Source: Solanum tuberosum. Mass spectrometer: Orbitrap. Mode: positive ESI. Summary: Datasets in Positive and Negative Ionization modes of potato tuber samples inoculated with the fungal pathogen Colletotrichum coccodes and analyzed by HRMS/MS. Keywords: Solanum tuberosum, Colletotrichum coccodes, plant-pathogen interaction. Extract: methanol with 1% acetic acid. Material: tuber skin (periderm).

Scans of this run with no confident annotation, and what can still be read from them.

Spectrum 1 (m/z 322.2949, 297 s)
57.0707 35 C4H9+
71.0863 32 C5H11+
85.1019 25 C6H13+
89.0602 100
107.0706 7 C4H11O3+
113.1328 2
120.1552 2
133.0860 23
151.0963 59 C6H15O4+
243.2311 3
305.2680 53
-> Likely 2-[2-(2-undecoxyethoxy)ethoxy]ethanol, CCCCCCCCCCCOCCOCCOCCO or a close isomer (C17H36O4, [M+NH4]+). Class: Organooxygen compounds. (p = 0.72).
Ranked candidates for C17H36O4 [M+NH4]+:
- 2-[2-(2-undecoxyethoxy)ethoxy]ethanol, CCCCCCCCCCCOCCOCCOCCO 0.72
- not listed 0.28

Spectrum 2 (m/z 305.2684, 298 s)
57.0708 38 C4H9+
69.0707 2
71.0863 34 C5H11+
85.1017 21 C6H13+
89.0602 100
99.1172 3
107.0703 5 C4H11O3+
133.0859 16
151.0964 35 C6H15O4+
305.2683 6 C17H37O4+ (precursor)
-> Likely 2-[2-(2-undecoxyethoxy)ethoxy]ethanol, CCCCCCCCCCCOCCOCCOCCO or a close isomer (C17H36O4, [M+H]+). Class: Organooxygen compounds. (p = 0.71).
Ranked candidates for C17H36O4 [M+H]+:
- 2-[2-(2-undecoxyethoxy)ethoxy]ethanol, CCCCCCCCCCCOCCOCCOCCO 0.71
- 2-[2-[2-(2-methyldecoxy)ethoxy]ethoxy]ethanol, CCCCCCCCC(C)COCCOCCOCCO 0.04
- not listed 0.25

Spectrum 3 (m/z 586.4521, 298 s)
57.0708 23 C4H9+
71.0863 21 C5H11+
73.0654 7 C4H9O+
85.1020 14 C6H13+
87.0445 6 C4H7O2+
89.0603 100 C4H9O2+
91.0759 4
97.9759 3
117.0908 6 C6H13O2+
133.0857 30 C6H13O3+
152.1322 3
177.1122 8 C8H17O4+
221.1387 4
243.2316 5 C15H31O2+
252.0644 3
376.2479 4
415.2533 6 C18H39O10+
421.7404 3
441.1187 3
445.6613 4
569.4249 31
586.4506 26 C29H64NO10+ (precursor)
-> Tentatively CCCCCCCCCCCOCCOCCOCCOCCOCCOCCOCCOCCOCCO or a related isomer (C29H60O10, [M+NH4]+). Class: Organooxygen compounds. (p = 0.60).
Ranked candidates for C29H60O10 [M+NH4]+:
- CCCCCCCCCCCOCCOCCOCCOCCOCCOCCOCCOCCOCCO 0.60
- not listed 0.40

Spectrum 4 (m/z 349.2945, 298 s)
57.0708 36 C4H9+
71.0864 26 C5H11+
85.1017 21 C6H13+
89.0603 100
91.9700 4
133.0860 28
149.9902 4
151.0963 8 C6H15O4+
177.1120 8
195.1228 26 C8H19O5+
285.8796 4
349.2938 28 C19H41O5+ (precursor)
-> Likely 2-[2-[2-(2-undecoxyethoxy)ethoxy]ethoxy]ethanol, CCCCCCCCCCCOCCOCCOCCOCCO or a close isomer (C19H40O5, [M+H]+). Class: Organooxygen compounds. (p = 0.72).
Ranked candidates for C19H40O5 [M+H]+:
- 2-[2-[2-(2-undecoxyethoxy)ethoxy]ethoxy]ethanol, CCCCCCCCCCCOCCOCCOCCOCCO 0.72
- not listed 0.28

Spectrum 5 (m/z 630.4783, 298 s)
57.0707 26 C4H9+
62.0758 5
71.0862 24 C5H11+
73.0655 7 C4H9O+
85.1017 18 C6H13+
89.0603 100 C4H9O2+
133.0859 37 C6H13O3+
177.1127 9 C8H17O4+
221.7432 7
224.1306 7
243.2322 9 C15H31O2+
287.2568 7
351.1180 6
416.4333 7
613.4518 19 C31H65O11+ loss of NH3
630.4742 23 C31H68NO11+ (precursor)
-> Tentatively CCCCCCCCCCCOCCOCCOCCOCCOCCOCCOCCOCCOCCOCCO or a related isomer (C31H64O11, [M+NH4]+). Class: Organooxygen compounds. (p = 0.58).
Ranked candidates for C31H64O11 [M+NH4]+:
- CCCCCCCCCCCOCCOCCOCCOCCOCCOCCOCCOCCOCCOCCO 0.58
- not listed 0.42

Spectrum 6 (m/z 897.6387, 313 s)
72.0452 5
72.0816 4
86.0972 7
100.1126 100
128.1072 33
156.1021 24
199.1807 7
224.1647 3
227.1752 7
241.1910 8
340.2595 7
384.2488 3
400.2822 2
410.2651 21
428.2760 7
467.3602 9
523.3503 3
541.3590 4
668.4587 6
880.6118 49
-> Precursor loses NH3 to 880.6118. Small ions: 156.1021 C8H14NO2+, 128.1072 C7H14NO+, 100.1126 C6H14N+, 86.0972 C5H12N+.

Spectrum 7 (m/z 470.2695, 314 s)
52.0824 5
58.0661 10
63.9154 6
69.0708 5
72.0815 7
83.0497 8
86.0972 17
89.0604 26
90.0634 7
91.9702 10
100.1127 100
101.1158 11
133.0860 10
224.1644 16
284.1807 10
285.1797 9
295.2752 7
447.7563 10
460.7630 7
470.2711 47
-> Candidate ion formulas, none certain: C31H36NO3+ (score 0.43, explains 49%). Small ions: 133.0860 C6H13O3+, 100.1127 C6H14N+, 89.0604 C4H9O2+, 86.0972 C5H12N+, 83.0497 C5H7O+, 72.0815 C4H10N+. Commonly read as 89.0604 (polyethylene glycol unit), 86.0972 (leucine or isoleucine immonium), though other structures fit.

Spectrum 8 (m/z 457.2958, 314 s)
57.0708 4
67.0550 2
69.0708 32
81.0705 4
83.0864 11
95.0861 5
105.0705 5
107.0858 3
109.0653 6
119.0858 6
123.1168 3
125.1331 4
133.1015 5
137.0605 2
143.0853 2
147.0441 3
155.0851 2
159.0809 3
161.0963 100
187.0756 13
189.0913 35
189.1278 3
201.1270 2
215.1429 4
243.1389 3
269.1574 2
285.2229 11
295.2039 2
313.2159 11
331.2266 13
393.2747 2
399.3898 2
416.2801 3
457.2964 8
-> Small ions: 119.0858 C9H11+, 109.0653 C7H9O+.

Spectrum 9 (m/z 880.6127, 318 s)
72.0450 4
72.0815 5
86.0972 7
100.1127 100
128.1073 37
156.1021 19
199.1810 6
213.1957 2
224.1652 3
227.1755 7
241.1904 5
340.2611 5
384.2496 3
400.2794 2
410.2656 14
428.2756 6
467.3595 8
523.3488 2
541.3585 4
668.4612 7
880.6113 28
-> Small ions: 156.1021 C8H14NO2+, 128.1073 C7H14NO+, 100.1127 C6H14N+, 86.0972 C5H12N+.

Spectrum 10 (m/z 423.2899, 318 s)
67.0907 5
69.0708 19 C5H9+
74.0313 5
83.0860 7 C6H11+
95.0864 7 C7H11+
104.9818 6
114.0773 6
173.0974 7 C12H13O+
191.1068 100 C12H15O2+
423.2874 44 C28H39O3+ (precursor)
-> Best ion formula, uncertain: C28H39O3+. (p = 0.51)

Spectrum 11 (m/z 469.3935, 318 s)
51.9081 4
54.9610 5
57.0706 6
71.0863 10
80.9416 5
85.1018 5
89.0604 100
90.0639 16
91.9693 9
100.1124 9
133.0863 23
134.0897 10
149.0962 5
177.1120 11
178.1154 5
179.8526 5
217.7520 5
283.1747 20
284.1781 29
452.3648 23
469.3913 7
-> Best ion formula, uncertain: C24H54NO7+. The selected precursor is its M+1 isotope peak. (p = 0.67)

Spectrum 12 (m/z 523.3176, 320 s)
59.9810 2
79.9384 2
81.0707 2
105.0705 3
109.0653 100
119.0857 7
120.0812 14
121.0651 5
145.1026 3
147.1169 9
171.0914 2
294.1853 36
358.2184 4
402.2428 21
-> Candidate ion formulas, none certain: C31H43N2O5+ (score 0.20, explains 82%). Small ions: 147.1169 C11H15+, 120.0812 C8H10N+, 119.0857 C9H11+, 109.0653 C7H9O+.

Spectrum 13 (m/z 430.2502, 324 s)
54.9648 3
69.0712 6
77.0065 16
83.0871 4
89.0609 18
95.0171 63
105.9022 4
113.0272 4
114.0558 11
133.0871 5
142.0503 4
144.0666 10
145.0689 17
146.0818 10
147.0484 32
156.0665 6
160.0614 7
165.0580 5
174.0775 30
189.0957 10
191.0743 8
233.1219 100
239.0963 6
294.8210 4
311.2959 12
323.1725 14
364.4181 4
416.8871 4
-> Small ions: 156.0665 C7H10NO3+, 146.0818 C6H12NO3+, 114.0558 C5H8NO2+.

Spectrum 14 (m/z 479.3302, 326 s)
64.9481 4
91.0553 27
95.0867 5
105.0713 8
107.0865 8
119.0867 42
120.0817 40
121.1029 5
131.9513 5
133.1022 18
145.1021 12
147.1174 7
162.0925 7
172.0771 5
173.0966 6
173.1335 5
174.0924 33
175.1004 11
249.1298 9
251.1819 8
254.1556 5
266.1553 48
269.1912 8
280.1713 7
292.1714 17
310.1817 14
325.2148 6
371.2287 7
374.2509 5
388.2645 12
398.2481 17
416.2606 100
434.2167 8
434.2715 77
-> Small ions: 173.1335 C13H17+, 147.1174 C11H15+, 145.1021 C11H13+, 120.0817 C8H10N+. Commonly read as 120.0817 (phenylalanine immonium), though other structures fit.

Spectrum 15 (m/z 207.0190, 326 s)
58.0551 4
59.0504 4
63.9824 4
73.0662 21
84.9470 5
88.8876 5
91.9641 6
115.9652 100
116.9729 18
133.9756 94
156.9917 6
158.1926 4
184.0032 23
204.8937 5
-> Likely inorganic or metal-containing ion. (p = 0.80)

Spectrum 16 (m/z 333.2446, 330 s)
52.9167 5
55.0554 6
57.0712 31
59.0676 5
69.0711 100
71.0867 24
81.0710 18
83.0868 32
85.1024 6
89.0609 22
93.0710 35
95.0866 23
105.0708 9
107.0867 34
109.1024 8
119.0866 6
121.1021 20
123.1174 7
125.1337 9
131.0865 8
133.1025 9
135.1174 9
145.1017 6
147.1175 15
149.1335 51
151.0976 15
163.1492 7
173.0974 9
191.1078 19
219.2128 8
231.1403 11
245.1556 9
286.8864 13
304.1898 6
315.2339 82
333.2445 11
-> Precursor loses H2O to 315.2339. Small ions: 163.1492 C12H19+, 149.1335 C11H17+, 147.1175 C11H15+, 145.1017 C11H13+, 135.1174 C10H15+, 131.0865 C10H11+, 123.1174 C9H15+, 121.1021 C9H13+.
